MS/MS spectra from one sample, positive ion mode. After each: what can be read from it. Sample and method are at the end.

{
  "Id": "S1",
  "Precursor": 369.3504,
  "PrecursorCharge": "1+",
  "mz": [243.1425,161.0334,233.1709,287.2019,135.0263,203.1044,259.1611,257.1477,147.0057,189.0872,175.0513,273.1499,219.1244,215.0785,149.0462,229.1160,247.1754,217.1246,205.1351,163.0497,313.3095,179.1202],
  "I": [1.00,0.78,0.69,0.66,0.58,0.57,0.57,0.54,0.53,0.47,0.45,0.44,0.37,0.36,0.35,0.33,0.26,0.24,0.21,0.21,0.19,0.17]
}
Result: Composition C27H45+; not identified further. This scan alone may not settle the call. Some main peaks are unassigned, so the spectrum may be mixed. Retention time: 25.3 min.

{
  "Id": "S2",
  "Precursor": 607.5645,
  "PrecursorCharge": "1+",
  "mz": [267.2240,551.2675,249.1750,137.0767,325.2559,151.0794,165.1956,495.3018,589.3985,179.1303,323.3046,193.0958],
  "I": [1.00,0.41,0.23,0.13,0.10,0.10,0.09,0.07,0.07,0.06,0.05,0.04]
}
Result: Composition C39H75O4+; not identified further. This scan alone may not settle the call. Retention time: 25.1 min.

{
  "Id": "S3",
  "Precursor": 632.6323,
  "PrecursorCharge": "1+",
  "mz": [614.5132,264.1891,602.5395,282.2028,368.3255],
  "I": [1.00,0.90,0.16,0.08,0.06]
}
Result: Tentative composition C42H82NO2+. This scan alone may not settle the call. Some main peaks are unassigned, so the spectrum may be mixed. Retention time: 25.2 min.

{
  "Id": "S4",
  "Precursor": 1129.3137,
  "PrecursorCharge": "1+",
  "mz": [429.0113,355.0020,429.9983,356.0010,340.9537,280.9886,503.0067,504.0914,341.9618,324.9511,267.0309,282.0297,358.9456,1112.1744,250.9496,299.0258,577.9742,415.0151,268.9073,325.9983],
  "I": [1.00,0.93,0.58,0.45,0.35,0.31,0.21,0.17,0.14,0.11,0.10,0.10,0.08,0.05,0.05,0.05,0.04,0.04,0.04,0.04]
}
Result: Reads as siloxane background ion. This scan alone may not settle the call. Estimated probability 0.93. Retention time: 25.4 min.

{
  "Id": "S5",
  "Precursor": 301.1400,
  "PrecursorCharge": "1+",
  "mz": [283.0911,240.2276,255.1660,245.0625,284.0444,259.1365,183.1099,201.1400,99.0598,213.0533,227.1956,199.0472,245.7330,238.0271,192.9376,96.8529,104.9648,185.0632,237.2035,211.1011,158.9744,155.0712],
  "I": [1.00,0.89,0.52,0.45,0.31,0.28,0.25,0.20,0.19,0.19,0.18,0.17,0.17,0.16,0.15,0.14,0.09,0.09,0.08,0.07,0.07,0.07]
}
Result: Tentative composition C16H22NaO4+. This scan alone may not settle the call. Retention time: 25.2 min.

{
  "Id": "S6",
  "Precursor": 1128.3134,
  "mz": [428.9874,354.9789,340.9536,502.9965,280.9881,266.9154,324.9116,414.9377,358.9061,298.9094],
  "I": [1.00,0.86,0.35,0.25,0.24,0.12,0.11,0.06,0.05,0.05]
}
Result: Reads as siloxane background ion. This scan alone may not settle the call. Estimated probability 0.93. Retention time: 25.4 min.

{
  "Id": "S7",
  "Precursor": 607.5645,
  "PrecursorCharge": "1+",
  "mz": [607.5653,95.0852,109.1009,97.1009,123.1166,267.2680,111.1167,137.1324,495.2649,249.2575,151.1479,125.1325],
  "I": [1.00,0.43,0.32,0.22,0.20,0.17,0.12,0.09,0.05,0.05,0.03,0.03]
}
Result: Composition C39H75O4+; not identified further. Likely class: Glycerolipids. Estimated probability 1.00. Retention time: 25.1 min.
Fragment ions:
607.5653: C39H75O4+ (precursor)
267.2680: C18H35O+
249.2575: C18H33+
151.1479: C11H19+
137.1324: C10H17+
125.1325: C9H17+
123.1166: C9H15+
111.1167: C8H15+
109.1009: C8H13+
97.1009: C7H13+
95.0852: C7H11+

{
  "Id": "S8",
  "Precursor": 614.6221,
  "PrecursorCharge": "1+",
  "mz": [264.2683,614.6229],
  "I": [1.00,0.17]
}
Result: Probably Cer 42:1;O2, C42H83NO3, as [M+H-2H2O]+. Estimated probability 0.88. Retention time: 25.3 min.
Fragment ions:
614.6229: C42H80NO+ (precursor)
264.2683: C18H34N+

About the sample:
Acquired on: LTQ Velos ETD
Sample: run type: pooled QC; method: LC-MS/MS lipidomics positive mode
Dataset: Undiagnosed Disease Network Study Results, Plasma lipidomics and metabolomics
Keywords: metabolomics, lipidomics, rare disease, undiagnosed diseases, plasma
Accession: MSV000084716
